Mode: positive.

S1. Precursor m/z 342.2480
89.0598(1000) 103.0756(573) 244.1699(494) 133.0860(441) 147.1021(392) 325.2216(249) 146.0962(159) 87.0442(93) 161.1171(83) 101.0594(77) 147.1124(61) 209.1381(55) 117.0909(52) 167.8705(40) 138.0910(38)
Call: Neutral losses: NH3 to 325.2216. Low-mass fragments fit 147.1124 C6H15N2O2+, 103.0756 C5H11O2+, 89.0598 C4H9O2+, 87.0442 C4H7O2+. Possible markers: 89.0598 (polyethylene glycol unit). No formula scored well. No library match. Retention 424 s.

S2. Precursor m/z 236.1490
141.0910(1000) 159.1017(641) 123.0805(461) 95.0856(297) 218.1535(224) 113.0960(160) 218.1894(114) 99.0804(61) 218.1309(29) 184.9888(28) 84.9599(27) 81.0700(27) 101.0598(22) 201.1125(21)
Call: Best ion formula, uncertain: C10H22NO5+. Estimated probability 0.80. Retention 429 s.

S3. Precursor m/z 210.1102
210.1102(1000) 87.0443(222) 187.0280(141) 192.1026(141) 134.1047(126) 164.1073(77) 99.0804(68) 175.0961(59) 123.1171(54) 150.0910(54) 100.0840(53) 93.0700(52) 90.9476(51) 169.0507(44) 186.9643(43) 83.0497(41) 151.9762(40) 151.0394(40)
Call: The ion is C9H17NNaO3+. Another ion of the same compound would help confirm this. Retention 435 s.
